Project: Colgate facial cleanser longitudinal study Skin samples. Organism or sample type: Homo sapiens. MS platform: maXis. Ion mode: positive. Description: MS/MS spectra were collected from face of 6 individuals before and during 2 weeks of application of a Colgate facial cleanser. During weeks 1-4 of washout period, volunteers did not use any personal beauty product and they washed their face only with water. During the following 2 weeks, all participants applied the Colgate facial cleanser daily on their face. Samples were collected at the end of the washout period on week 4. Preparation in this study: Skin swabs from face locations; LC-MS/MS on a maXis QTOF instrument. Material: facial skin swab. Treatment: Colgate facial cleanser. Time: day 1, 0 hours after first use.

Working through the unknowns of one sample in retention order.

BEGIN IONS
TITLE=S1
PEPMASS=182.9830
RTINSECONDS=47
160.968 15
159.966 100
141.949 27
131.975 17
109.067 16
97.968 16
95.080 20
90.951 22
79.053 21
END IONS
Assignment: Reads as inorganic or metal-containing ion. This scan alone may not settle the call.

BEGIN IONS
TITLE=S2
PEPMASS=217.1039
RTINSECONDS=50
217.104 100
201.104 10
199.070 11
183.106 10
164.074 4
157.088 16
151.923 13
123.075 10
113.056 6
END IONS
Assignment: Tentative composition C6H13N6O3+. This scan alone may not settle the call.

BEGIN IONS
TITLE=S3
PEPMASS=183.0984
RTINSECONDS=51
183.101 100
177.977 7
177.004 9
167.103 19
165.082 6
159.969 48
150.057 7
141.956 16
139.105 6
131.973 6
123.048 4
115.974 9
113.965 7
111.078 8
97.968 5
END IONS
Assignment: Reads as inorganic or metal-containing ion. This scan alone may not settle the call.

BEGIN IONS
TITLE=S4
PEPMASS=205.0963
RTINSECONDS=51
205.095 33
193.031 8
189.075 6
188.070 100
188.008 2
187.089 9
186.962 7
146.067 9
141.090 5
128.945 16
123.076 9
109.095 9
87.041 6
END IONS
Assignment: Likely formula C11H12N2O2 ([M+H]+, ion C11H13N2O2+).
Peaks:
  188.070 C11H10NO2+ (loss of NH3)
  205.095 C11H13N2O2+ (precursor)

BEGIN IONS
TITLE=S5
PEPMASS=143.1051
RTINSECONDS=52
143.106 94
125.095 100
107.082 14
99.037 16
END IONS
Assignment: Tentative composition C8H15O2+. This scan alone may not settle the call.

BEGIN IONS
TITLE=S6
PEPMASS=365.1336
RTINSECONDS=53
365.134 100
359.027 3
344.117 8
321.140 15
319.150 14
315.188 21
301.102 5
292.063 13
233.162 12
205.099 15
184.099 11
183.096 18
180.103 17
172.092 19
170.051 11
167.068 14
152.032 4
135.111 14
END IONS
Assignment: Tentative composition C20H22NaO5+. Another ion of the same compound would help confirm this.

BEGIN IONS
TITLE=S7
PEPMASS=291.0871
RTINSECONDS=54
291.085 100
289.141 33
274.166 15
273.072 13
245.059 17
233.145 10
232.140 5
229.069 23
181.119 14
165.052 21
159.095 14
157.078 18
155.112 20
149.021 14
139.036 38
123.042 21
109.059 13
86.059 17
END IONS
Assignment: Likely formula C15H14O6 ([M+H]+, ion C15H15O6+). Much of the strong signal is not assigned to this ion.

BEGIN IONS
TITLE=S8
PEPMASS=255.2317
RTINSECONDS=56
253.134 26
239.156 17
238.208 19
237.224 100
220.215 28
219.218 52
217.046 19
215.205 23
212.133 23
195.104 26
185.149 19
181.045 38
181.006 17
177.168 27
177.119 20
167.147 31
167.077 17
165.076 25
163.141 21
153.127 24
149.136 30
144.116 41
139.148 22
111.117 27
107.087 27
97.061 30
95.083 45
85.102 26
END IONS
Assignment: Fragments with one fitting formula: 139.148 C10H19+, 111.117 C8H15+, 85.102 C6H13+.

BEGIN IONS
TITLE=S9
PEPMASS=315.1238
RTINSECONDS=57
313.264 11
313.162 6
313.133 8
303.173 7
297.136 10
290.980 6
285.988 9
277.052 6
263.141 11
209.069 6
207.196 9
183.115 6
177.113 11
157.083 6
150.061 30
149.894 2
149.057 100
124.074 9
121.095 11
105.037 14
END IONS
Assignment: Composition C18H19O5+; not identified further. This scan alone may not settle the call. Much of the strong signal is not assigned to this ion.

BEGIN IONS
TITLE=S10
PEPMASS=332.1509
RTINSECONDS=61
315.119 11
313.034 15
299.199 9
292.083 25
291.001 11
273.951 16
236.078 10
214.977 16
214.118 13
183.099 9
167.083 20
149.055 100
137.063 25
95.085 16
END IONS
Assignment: Tentative composition C18H22NO5+. This scan alone may not settle the call. Much of the strong signal is not assigned to this ion.

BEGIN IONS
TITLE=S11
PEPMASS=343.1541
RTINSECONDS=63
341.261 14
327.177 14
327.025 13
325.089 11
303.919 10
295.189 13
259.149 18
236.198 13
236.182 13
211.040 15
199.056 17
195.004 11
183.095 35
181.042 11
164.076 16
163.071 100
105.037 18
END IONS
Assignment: Composition C20H23O5+; not identified further. Much of the strong signal is not assigned to this ion.

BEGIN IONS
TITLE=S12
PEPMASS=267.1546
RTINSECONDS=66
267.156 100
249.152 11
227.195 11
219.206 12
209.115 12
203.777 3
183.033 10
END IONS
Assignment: Tentative composition C13H24NaO4+. This scan alone may not settle the call.

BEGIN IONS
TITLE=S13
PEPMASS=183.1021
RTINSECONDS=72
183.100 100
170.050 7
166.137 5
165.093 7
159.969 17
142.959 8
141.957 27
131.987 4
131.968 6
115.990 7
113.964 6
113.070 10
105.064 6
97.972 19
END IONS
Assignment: Tentative composition C10H15O3+. This scan alone may not settle the call.

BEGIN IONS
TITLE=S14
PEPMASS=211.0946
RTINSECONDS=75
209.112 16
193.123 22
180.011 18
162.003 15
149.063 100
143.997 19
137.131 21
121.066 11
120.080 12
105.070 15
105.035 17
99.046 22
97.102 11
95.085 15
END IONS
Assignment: Fragments with one fitting formula: 105.070 C8H9+, 97.102 C7H13+.

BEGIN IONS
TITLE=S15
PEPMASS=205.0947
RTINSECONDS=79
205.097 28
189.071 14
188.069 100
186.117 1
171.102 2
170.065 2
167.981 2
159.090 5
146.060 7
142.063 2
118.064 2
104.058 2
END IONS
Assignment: [M+H]+ of C11H12N2O2, probably Tryptophan, NC(Cc1c[nH]c2ccccc12)C(=O)O. Likely class: Indoles and derivatives.
Peaks:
  146.060 C9H8NO+ (loss of C2H5NO)
  159.090 C10H11N2+ tryptophan immonium
  188.069 C11H10NO2+ (loss of NH3)
  205.097 C11H13N2O2+ (precursor)
Chance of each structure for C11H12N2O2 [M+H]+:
  78% Tryptophan, NC(Cc1c[nH]c2ccccc12)C(=O)O
  22% none of these

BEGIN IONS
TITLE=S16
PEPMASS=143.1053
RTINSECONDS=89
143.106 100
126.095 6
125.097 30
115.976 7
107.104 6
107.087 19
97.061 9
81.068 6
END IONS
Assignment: Composition C8H15O2+; not identified further. This scan alone may not settle the call.

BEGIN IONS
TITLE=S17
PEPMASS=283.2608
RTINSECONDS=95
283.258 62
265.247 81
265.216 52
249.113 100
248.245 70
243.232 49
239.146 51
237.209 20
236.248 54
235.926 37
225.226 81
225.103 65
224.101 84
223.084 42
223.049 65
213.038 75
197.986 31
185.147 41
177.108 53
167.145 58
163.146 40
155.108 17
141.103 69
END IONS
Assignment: Composition C18H35O2+; not identified further. This scan alone may not settle the call.

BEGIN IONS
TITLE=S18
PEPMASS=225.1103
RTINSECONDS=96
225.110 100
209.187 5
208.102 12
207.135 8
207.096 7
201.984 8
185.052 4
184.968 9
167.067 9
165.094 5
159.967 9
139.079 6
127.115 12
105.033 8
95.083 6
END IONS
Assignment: Tentative composition C10H18NaO4+. This scan alone may not settle the call.

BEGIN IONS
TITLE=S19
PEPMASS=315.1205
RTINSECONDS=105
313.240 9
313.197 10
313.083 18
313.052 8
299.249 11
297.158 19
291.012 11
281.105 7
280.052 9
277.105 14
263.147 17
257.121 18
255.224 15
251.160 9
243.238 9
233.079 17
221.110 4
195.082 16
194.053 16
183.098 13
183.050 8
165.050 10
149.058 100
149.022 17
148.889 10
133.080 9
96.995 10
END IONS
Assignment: Tentative composition C18H19O5+. This scan alone may not settle the call. Much of the strong signal is not assigned to this ion.
